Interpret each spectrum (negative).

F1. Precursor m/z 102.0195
(57.0343,2500) / (58.0296,1198) (C2H4NO- loss of CO2) / (59.0136,1841) (C2H3O2- loss of HNCO) / (73.0298,1191) / (74.0249,2695) (C2H4NO2- loss of CO) / (78.8763,787) / (85.0298,1014) / (102.0196,10000) (C3H4NO3- (precursor))
Assignment: [M-H]- of C3H5NO3; best candidate, uncertain: N-formylglycine, O=CNCC(=O)O. (p = 0.70). RT 12.6 min. Collision energy 40.
Structure candidates for C3H5NO3 [M-H]-, most likely first: N-formylglycine, O=CNCC(=O)O, p=0.70 | other, p=0.30

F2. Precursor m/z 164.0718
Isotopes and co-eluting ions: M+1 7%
(72.0092,3354) (C2H2NO2- loss of C7H8) / (91.0558,523) (C7H7- loss of C2H3NO2) / (103.0552,2737) (C8H7- loss of CH3NO2) / (146.9135,360) / (147.0452,10000) (C9H7O2- loss of NH3) / (164.0719,3386) (C9H10NO2- (precursor))
Assignment: Likely Phenylalanine, NC(Cc1ccccc1)C(=O)O (C9H11NO2, [M-H]-). Likely class: Carboxylic acids and derivatives. (p = 0.74). RT 12.4 min. Collision energy 40.
Structure candidates for C9H11NO2 [M-H]-, most likely first: Phenylalanine, NC(Cc1ccccc1)C(=O)O, p=0.74 | other, p=0.26

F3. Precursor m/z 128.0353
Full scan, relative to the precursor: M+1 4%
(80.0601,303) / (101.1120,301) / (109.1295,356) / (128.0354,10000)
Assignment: Ion formula probably C5H6NO3-. RT 12.0 min. Collision energy 40.

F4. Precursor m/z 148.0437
(59.0137,337) / (59.9762,447) / (70.0299,9087) (C3H4NO- loss of C2H6OS) / (72.0457,1993) (C3H6NO- loss of C2H4OS) / (77.0609,361) / (86.0252,1266) (C3H4NO2- loss of C2H6S) / (86.8714,464) / (88.0406,2242) (C3H6NO2- loss of C2H4S) / (93.9290,365) / (100.0405,1107) (C4H6NO2- loss of CH4S) / (120.0666,10000) / (130.0512,1102) / (148.0431,710) (C5H10NO2S- (precursor))
Assignment: Composition C5H10NO2S-; not identified further. Likely class: Carboxylic acids and derivatives. (p = 0.94) The spectrum may be mixed. RT 13.1 min. Collision energy 40.

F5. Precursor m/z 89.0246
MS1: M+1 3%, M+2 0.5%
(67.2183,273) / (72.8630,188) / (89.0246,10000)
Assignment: Composition C3H5O3-; not identified further. Possibly formed in the source. RT 13.0 min. Collision energy 40.

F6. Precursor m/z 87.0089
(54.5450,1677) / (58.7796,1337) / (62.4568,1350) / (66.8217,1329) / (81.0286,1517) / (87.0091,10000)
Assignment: Likely inorganic or metal-containing ion. This scan alone may not settle the call. (p = 0.78). RT 12.3 min. Collision energy 40.

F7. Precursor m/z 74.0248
(51.3465,148) / (57.9932,826) (CNO2- loss of CH4) / (70.8952,175) / (74.0249,10000) (C2H4NO2- (precursor))
Assignment: Ion C2H4NO2-, likely [M-H]- of C2H5NO2; structure open. Likely class: Carboxylic acids and derivatives. (p = 0.97). RT 12.9 min. Collision energy 40.
Structure candidates for C2H5NO2 [M-H]-, most likely first: Acetohydroxamic acid, CC(=O)NO, p=0.37 | Glycine, NCC(=O)O, p=0.03 | other, p=0.60

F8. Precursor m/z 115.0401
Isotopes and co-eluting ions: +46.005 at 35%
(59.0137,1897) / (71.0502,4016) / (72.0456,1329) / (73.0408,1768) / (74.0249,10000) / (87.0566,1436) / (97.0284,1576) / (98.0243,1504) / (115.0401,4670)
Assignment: Composition C5H7O3-; not identified further. Some main peaks are unassigned, so the spectrum may be mixed. RT 12.1 min. Collision energy 40.

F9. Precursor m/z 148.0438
(59.0138,345) / (70.0298,7202) (C3H4NO- loss of C2H6OS) / (72.0457,2015) (C3H6NO- loss of C2H4OS) / (86.0251,1263) (C3H4NO2- loss of C2H6S) / (88.0407,1004) (C3H6NO2- loss of C2H4S) / (89.0242,452) / (100.0405,1023) (C4H6NO2- loss of CH4S) / (120.0666,10000) / (130.0511,951) / (148.0439,439) (C5H10NO2S- (precursor))
Assignment: Composition C5H10NO2S-; not identified further. Likely class: Carboxylic acids and derivatives. (p = 0.94) The spectrum may be mixed. RT 12.5 min. Collision energy 40.

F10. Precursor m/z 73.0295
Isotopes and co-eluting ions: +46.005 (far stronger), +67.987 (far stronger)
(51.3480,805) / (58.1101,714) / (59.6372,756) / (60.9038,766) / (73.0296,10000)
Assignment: Ion formula probably C3H5O2-. Possibly formed in the source. RT 12.7 min. Collision energy 40.

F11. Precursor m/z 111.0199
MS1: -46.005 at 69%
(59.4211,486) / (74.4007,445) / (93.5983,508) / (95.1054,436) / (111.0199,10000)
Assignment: Composition C4H3N2O2-; not identified further. This scan alone may not settle the call. RT 12.1 min. Collision energy 40.

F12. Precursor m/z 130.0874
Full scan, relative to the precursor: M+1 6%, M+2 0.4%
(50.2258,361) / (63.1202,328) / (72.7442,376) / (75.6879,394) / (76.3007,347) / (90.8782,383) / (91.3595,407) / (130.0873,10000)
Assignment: Composition C6H12NO2-; not identified further. This scan alone may not settle the call. RT 12.8 min. Collision energy 40.

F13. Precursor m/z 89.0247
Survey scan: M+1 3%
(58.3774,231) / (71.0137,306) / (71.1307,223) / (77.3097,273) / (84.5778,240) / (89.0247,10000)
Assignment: Composition C3H5O3-; not identified further. This scan alone may not settle the call. RT 12.0 min. Collision energy 40.

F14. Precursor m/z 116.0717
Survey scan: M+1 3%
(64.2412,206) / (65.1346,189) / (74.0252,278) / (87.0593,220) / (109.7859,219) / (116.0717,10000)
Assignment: Composition C5H10NO2-; not identified further. This scan alone may not settle the call. RT 12.8 min. Collision energy 40.

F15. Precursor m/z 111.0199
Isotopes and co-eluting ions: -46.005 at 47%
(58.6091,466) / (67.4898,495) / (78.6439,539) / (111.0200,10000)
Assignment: Composition C4H3N2O2-; not identified further. This scan alone may not settle the call. RT 12.9 min. Collision energy 40.

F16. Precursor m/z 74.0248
(50.9570,147) / (57.9932,708) (CNO2- loss of CH4) / (69.0201,199) / (74.0249,10000) (C2H4NO2- (precursor))
Assignment: Ion C2H4NO2-, likely [M-H]- of C2H5NO2; structure open. Likely class: Carboxylic acids and derivatives. (p = 0.88). RT 12.1 min. Collision energy 40.
Structure candidates for C2H5NO2 [M-H]-, most likely first: Acetohydroxamic acid, CC(=O)NO, p=0.41 | Glycine, NCC(=O)O, p=0.05 | 1-(hydroxyamino)ethenol, C=C(O)NO, p=0.04 | other, p=0.50

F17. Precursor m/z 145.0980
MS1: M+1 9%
(80.8859,255) / (83.0363,209) / (83.0505,742) (C5H7O- loss of CH6N2O) / (101.0607,590) (C5H9O2- loss of CH4N2) / (145.0983,10000) (C6H13N2O2- (precursor))
Assignment: Ion C6H13N2O2-, likely [M-H]- of C6H14N2O2; structure open. (p = 0.88). RT 12.9 min. Collision energy 40.
Structure candidates for C6H14N2O2 [M-H]-, most likely first: 2-(hydrazinylmethyl)pentanoic acid, CCCC(CNN)C(=O)O, p=0.14 | 2-(hydrazinylmethyl)-3-methylbutanoic acid, CC(C)C(CNN)C(=O)O, p=0.06 | other, p=0.80

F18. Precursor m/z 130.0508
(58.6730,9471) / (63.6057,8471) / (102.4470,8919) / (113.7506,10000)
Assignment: Composition C5H8NO3-; not identified further. This scan alone may not settle the call. The spectrum may be mixed. RT 12.4 min. Collision energy 40.

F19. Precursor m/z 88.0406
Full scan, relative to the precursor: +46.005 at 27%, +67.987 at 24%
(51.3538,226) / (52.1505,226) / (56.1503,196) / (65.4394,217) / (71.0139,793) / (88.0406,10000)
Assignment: Composition C3H6NO2-; not identified further. This scan alone may not settle the call. RT 12.7 min. Collision energy 40.

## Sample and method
Species: Mus musculus
Instrument: Thermo Q Exactive Orbitrap
Sample: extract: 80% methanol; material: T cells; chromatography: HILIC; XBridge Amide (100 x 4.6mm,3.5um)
